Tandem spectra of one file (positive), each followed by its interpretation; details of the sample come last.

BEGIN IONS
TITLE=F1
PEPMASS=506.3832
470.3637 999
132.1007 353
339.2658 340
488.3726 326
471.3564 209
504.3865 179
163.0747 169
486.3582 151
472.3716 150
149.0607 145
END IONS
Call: C30H52NO5+; most likely C30H51NO5 as [M+H]+. No structure assigned. Observed at 5.5 min.

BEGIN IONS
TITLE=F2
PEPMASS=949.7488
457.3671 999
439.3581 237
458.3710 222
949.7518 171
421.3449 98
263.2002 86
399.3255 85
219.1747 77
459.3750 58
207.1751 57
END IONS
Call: Best ion formula, uncertain: C60H101O8+. Observed at 5.6 min.
Assigned peaks: 949.7518: precursor | 457.3671: C30H49O3+ | 421.3449: C30H45O+ | 399.3255: C27H43O2+ | 263.2002: C17H27O2+

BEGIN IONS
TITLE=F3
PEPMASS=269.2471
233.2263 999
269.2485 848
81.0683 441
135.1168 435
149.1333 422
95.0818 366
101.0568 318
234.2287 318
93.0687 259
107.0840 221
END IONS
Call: Mass differences fit 2 H2O to 233.2263. Formula candidates: C17H33O2+ 0.87. If right, neutral C17H32O2, [M+H]+. If C17H33O2+: peaks explained: 233.2263 C17H29+, 135.1168 C10H15+, 107.0840 C8H11+, 93.0687 C7H9+, 81.0683 C6H9+. Observed at 5.7 min.

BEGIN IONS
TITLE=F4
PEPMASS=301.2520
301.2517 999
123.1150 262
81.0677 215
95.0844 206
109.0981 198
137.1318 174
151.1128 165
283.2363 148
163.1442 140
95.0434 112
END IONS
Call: The ion is C21H33O+. Observed at 5.8 min.

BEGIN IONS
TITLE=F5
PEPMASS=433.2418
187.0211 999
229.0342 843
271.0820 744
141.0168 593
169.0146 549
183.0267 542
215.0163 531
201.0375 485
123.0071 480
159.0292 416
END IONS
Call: Best ion formula, uncertain: C21H37O9+. Observed at 6.0 min.
Structure candidates for C21H36O9 [M+H]+, most likely first: CCCCCCCCCCCCOC1=C(O)C(=O)OC1(C(=O)C(O)CO)C(O)CO, p=0.10 | CCCCCCCCOC1=C(OCCCC)C(C(=O)C(O)CO)(C(O)CO)OC1=O, p=0.05 | not listed, p=0.85
Assigned peaks: 229.0342: C9H9O7+ | 215.0163: C8H7O7+ | 201.0375: C8H9O6+ | 183.0267: C8H7O5+ | 141.0168: C6H5O4+

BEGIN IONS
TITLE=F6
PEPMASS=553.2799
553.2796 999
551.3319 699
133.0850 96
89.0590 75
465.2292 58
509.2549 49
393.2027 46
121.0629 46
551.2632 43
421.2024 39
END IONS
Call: Low-mass fragments fit 89.0590 C4H9O2+. Observed at 6.2 min.

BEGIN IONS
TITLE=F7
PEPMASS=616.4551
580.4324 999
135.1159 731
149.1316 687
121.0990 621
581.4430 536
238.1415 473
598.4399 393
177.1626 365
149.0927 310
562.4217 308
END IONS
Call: Best ion formula, uncertain: C37H62NO6+. Observed at 6.9 min.
Assigned peaks: 598.4399: C37H60NO5+ (loss of H2O) | 581.4430: C37H59NO4+• | 580.4324: C37H58NO4+ (loss of 2 H2O) | 562.4217: C37H56NO3+ (loss of 3 H2O) | 238.1415: C13H20NO3+ | 177.1626: C13H21+ | 149.1316: C11H17+ | 135.1159: C10H15+

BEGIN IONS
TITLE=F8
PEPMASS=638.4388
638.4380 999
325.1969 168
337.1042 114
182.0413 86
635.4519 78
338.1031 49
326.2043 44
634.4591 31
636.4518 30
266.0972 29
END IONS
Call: Best ion formula, uncertain: C39H60NO6+. This scan alone may not settle the call. Observed at 7.0 min.
Assigned peaks: 638.4380: precursor | 337.1042: C20H17O5+ | 326.2043: C18H30O5+• | 325.1969: C18H29O5+

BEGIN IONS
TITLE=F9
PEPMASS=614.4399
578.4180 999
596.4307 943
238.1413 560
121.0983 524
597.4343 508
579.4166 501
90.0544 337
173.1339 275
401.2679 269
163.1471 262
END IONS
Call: Best ion formula, uncertain: C37H60NO6+. Observed at 7.1 min.
Assigned peaks: 597.4343: C37H59NO5+• | 596.4307: C37H58NO5+ (loss of H2O) | 578.4180: C37H56NO4+ (loss of 2 H2O) | 401.2679: C25H37O4+ | 238.1413: C13H20NO3+ | 163.1471: C12H19+ | 90.0544: C3H8NO2+

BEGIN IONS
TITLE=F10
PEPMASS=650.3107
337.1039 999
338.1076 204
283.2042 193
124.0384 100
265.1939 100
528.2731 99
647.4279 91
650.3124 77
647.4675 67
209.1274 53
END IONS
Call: C40H44NO7+; most likely C40H43NO7 as [M+H]+. No structure assigned. Likely class: Prenol lipids. Observed at 7.1 min.
Structure candidates for C40H43NO7 [M+H]+, most likely first: CC1=CC(OC(=O)c2ccccc2)C2(COC(=O)c3ccccc3)CCC(=C(C)C)C2C(OC(=O)c2cccnc2)CC2(C)OC2CC1, p=0.48 | not listed, p=0.52
Assigned peaks: 650.3124: precursor | 528.2731: C33H38NO5+ (loss of C7H6O2) | 337.1039: C20H17O5+ | 283.2042: C20H27O+ | 265.1939: C20H25+ | 124.0384: C6H6NO2+

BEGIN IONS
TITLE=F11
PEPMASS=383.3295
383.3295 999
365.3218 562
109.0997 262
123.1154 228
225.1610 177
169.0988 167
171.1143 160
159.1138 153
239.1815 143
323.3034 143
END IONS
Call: The ion is C27H43O+. Observed at 8.0 min.

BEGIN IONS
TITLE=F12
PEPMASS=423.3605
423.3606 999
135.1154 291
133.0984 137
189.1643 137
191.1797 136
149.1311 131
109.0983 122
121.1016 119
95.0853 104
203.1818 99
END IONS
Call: Best ion formula, uncertain: C30H47O+. This scan alone may not settle the call. Observed at 8.1 min.

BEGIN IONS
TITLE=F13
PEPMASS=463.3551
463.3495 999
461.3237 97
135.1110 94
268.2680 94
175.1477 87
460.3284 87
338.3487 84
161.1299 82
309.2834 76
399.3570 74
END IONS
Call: Best ion formula, uncertain: C30H48NaO2+. Another ion of the same compound would help confirm this. Observed at 8.1 min.

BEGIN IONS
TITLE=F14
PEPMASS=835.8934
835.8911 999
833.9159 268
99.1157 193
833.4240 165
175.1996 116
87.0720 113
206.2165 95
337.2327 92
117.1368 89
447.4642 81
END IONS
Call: Low-mass fragments fit 117.1368 C6H17N2+, 99.1157 C7H15+. Observed at 9.6 min.

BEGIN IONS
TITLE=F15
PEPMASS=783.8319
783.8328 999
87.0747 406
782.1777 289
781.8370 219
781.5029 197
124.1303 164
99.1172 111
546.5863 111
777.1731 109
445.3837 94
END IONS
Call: Low-mass fragments fit 99.1172 C7H15+. Observed at 9.6 min.

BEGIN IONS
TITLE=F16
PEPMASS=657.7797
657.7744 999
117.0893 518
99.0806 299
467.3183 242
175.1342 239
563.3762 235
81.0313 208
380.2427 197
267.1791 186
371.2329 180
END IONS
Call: Low-mass fragments fit 99.0806 C6H11O+. Observed at 10.0 min.

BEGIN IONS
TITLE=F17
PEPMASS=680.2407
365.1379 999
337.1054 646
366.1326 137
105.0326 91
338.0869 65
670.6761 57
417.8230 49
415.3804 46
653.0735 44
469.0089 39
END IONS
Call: Formula candidates: C28H42NO18+ 0.22. Observed at 11.9 min.

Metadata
Organism: Homo sapiens
Acquired on: maXis
Sample metadata: material: feces
Title: Danone fermentation study
Tags: fecal, fermentation, fermented foods
